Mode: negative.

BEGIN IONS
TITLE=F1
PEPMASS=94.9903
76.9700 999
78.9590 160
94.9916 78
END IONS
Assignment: Ion formula probably CH4O3P-. Some main peaks are unassigned, so the spectrum may be mixed. The spectrum may be mixed. Retention time: 15.3 min. Collision energy 40.

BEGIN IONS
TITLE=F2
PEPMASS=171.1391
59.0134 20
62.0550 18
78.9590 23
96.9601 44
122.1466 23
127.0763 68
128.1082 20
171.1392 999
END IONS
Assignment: Composition C10H19O2-; not identified further. This scan alone may not settle the call. Retention time: 15.4 min. Collision energy 40.

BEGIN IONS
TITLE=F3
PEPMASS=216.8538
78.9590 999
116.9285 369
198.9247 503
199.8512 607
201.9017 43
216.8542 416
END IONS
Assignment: Reads as inorganic or metal-containing ion. (p = 0.80) The spectrum may be mixed. Retention time: 15.4 min. Collision energy 40.

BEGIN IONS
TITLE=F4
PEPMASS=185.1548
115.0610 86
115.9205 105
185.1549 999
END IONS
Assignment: Composition C11H21O2-; not identified further. This scan alone may not settle the call. Retention time: 15.3 min. Collision energy 40.

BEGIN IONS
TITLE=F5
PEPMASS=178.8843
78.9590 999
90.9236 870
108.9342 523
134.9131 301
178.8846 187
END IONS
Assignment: Reads as inorganic or metal-containing ion. (p = 0.80) The spectrum may be mixed. Retention time: 15.4 min. Collision energy 40.

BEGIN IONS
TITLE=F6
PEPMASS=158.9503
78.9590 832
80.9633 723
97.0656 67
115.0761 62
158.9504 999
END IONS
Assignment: Reads as inorganic or metal-containing ion. (p = 0.80). Retention time: 15.3 min. Collision energy 40.

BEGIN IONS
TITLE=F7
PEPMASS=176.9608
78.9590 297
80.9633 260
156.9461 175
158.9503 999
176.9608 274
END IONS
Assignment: Reads as inorganic or metal-containing ion. (p = 0.80). Retention time: 15.3 min. Collision energy 40.

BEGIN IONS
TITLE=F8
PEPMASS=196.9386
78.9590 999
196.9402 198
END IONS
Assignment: Likely Medronic acid, O=P(O)(O)CP(=O)(O)O (CH6O6P2, [M+Na-2H]-). Likely class: Organic phosphonic acids and derivatives. This ion alone may not settle the call. (p = 0.74). Retention time: 15.3 min. Collision energy 40.
Peaks:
  196.9402 = CH4NaO6P2- (precursor)
  78.9590 = O3P- metaphosphate

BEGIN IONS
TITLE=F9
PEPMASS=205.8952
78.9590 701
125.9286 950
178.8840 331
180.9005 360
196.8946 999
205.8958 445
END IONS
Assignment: Reads as inorganic or metal-containing ion. (p = 0.80). Retention time: 15.3 min. Collision energy 40.

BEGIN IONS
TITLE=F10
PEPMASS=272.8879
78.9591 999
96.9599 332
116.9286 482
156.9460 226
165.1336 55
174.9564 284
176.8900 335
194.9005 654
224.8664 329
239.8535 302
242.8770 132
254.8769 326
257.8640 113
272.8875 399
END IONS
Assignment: Reads as inorganic or metal-containing ion. (p = 0.80). Retention time: 15.4 min. Collision energy 40.

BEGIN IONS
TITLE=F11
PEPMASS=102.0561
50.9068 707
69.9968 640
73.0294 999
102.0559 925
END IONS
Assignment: C4H8NO2-; most likely C4H9NO2 as [M-H]-. No structure assigned. Retention time: 15.4 min. Collision energy 40.

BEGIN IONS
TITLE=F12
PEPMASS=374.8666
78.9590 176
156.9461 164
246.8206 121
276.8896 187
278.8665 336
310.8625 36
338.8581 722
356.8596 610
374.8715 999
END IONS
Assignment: Reads as inorganic or metal-containing ion. (p = 0.80) The spectrum may be mixed. Retention time: 15.3 min. Collision energy 40.

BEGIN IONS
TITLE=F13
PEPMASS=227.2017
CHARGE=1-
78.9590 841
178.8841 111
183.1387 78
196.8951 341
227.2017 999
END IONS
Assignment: Ion formula probably C14H27O2-. Some main peaks are unassigned, so the spectrum may be mixed. Retention time: 15.4 min. Collision energy 40.

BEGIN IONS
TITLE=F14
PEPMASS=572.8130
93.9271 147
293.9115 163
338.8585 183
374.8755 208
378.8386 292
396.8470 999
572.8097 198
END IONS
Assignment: Reads as inorganic or metal-containing ion. (p = 0.80). Retention time: 15.3 min. Collision energy 40.

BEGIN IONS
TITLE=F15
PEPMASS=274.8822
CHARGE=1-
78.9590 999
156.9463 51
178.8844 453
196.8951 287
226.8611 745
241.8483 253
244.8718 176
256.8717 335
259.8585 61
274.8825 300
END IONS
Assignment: Reads as inorganic or metal-containing ion. (p = 0.80). Retention time: 15.4 min. Collision energy 40.

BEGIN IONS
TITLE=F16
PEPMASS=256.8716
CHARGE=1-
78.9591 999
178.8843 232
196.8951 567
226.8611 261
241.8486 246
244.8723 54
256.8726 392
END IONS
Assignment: Reads as inorganic or metal-containing ion. (p = 0.80). Retention time: 15.4 min. Collision energy 40.

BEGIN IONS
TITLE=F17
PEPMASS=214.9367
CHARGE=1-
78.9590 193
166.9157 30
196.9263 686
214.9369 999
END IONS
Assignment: Reads as inorganic or metal-containing ion. (p = 0.80). Retention time: 15.3 min. Collision energy 40.

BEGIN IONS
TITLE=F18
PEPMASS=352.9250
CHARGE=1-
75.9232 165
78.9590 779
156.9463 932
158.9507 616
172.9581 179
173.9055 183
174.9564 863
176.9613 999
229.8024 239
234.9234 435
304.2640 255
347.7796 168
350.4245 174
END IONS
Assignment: Reads as inorganic or metal-containing ion. (p = 0.80). Retention time: 15.4 min. Collision energy 40.

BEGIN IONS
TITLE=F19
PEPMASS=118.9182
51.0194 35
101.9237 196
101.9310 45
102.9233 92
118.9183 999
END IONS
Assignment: Reads as inorganic or metal-containing ion. (p = 0.80) The spectrum may be mixed. Retention time: 15.4 min. Collision energy 40.

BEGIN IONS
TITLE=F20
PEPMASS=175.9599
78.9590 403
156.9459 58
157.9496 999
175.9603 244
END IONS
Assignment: Reads as inorganic or metal-containing ion. (p = 0.80). Retention time: 15.3 min. Collision energy 40.

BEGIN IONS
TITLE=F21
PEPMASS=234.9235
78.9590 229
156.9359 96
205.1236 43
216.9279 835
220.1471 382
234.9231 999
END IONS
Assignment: Reads as inorganic or metal-containing ion. (p = 0.80) The spectrum may be mixed. Retention time: 15.3 min. Collision energy 40.

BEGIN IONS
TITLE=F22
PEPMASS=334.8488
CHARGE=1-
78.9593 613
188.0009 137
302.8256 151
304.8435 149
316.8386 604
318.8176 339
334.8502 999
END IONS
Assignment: Reads as inorganic or metal-containing ion. (p = 0.80). Retention time: 15.4 min. Collision energy 40.

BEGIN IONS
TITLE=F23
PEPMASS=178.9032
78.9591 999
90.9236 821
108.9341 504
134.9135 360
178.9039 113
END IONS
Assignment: Reads as inorganic or metal-containing ion. (p = 0.80). Retention time: 15.3 min. Collision energy 40.

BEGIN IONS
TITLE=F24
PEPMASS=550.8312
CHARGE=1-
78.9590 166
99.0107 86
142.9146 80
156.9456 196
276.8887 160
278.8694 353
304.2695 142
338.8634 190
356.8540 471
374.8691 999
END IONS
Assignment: Reads as inorganic or metal-containing ion. (p = 0.80). Retention time: 15.3 min. Collision energy 40.

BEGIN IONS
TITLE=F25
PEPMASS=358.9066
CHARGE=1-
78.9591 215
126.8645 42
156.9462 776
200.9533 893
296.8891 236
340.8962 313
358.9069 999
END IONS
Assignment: Reads as inorganic or metal-containing ion. (p = 0.80). Retention time: 15.3 min. Collision energy 40.

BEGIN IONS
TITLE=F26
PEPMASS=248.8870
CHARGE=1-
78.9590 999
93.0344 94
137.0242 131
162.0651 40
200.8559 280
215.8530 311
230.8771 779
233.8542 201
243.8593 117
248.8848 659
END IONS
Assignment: Reads as inorganic or metal-containing ion. (p = 0.80). Retention time: 15.4 min. Collision energy 40.

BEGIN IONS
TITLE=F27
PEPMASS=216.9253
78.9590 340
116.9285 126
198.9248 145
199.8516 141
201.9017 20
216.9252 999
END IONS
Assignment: Reads as inorganic or metal-containing ion. (p = 0.80). Retention time: 15.4 min. Collision energy 40.

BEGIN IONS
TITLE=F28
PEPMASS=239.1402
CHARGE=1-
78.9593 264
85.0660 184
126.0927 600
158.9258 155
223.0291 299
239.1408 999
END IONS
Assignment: Ion formula probably C12H19N2O3-. (p = 0.82). Retention time: 15.3 min. Collision energy 40.
Peaks:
  239.1408 = C12H19N2O3- (precursor)
  126.0927 = C7H12NO- loss of C5H7NO2
  85.0660 = C5H9O- loss of C7H10N2O2

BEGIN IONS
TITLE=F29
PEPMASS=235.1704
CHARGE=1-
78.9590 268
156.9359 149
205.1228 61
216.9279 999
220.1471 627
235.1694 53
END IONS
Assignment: Composition C15H23O2-; not identified further. The spectrum may be mixed. Retention time: 15.4 min. Collision energy 40.

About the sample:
Instrument: Thermo Q Exactive HF-X Orbitrap
Study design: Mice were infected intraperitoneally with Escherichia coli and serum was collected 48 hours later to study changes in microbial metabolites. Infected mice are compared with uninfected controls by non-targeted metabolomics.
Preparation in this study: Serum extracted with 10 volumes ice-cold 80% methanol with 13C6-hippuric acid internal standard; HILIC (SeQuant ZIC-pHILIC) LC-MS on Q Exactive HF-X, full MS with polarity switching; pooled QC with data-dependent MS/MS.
Sample: run type: pooled QC; method: negative ion data-dependent MS/MS; chromatography: HILIC; SeQuant ZIC- pHILIC (150 x 2.1mm,5um); material: Blood (serum)
Data set: Aromatic Microbial Metabolite Hippuric Acid Potentiates Pro-Inflammatory Responses in Macrophages through TLR-MyD88 Signaling and Lipid Remodeling - Non-targeted metabolomics of C57BL/6 mice infected with Escherichia coli
Accession: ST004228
